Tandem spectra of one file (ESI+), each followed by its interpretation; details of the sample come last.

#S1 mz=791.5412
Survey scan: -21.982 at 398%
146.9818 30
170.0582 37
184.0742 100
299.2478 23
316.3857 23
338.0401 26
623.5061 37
Ion formula probably C45H77NO8P+. The selected precursor is its M+1 isotope peak. Observed at 10.1 min. Collision energy 30.

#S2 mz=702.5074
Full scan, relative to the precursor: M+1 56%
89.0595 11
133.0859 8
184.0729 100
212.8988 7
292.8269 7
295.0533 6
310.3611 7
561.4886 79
Ion formula probably C38H73NO8P+. Likely class: Glycerophospholipids. Observed at 10.1 min. Collision energy 30.
Assigned peaks: 184.0729 = C5H15NO4P+

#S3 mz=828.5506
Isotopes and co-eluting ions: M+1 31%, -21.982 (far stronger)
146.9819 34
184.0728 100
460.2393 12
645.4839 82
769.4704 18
Ion formula probably C46H80NNaO8P+. Observed at 10.1 min. Collision energy 30.
Assigned peaks: 146.9819 = C2H5NaO4P+

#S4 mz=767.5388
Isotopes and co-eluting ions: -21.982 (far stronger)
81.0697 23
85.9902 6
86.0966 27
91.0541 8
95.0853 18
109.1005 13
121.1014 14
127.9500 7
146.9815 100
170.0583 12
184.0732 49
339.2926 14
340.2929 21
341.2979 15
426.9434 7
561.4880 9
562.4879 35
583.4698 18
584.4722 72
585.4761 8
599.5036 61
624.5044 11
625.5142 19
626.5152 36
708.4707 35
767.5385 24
Ion formula probably C41H78NNaO8P+. Likely class: Glycerophospholipids. The selected precursor is its M+1 isotope peak. Observed at 10.1 min. Collision energy 30.

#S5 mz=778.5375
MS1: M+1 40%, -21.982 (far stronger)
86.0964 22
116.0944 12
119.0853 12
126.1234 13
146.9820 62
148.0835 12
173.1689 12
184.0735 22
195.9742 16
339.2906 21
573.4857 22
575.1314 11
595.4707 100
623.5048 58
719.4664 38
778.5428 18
Likely the lipid PC 34:3 (C42H78NO8P, [M+Na]+). This ion alone may not settle the call. Observed at 10.1 min. Collision energy 30.
Assigned peaks: 778.5428 = C42H78NNaO8P+ precursor; 595.4707 = C39H63O4+; 339.2906 = C24H37N+•; 146.9820 = C2H5NaO4P+; 119.0853 = C9H11+; 86.0964 = C5H12N+

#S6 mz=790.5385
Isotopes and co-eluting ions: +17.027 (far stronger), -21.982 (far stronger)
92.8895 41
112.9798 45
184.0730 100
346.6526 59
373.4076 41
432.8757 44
Ion formula probably C45H77NO8P+. Observed at 10.1 min. Collision energy 30.

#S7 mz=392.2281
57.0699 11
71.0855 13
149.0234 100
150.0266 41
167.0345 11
Ion formula probably C18H34NO8+. The call may need more than this one scan. The spectrum may be mixed. Observed at 10.1 min. Collision energy 30.
Assigned peaks: 167.0345 = C8H7O4+; 149.0234 = C8H5O3+; 71.0855 = C5H11+; 57.0699 = C4H9+

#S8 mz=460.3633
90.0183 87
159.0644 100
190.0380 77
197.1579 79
The ion is C25H50NO6+. This scan alone may not settle the call. The spectrum may be mixed. Observed at 10.1 min. Collision energy 30.
Assigned peaks: 159.0644 = C7H11O4+

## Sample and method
Sample origin: Caenorhabditis elegans
Instrument: Thermo Orbitrap ID-X Tribrid
Sample metadata: time: day 1 adult; genotype: wild type; method: positive mode lipidomics, C18; medium: NGM plates with OP50, 51 mM NaCl; material: whole worms (day 1 adults); sample source: C.Elegans tissue
Data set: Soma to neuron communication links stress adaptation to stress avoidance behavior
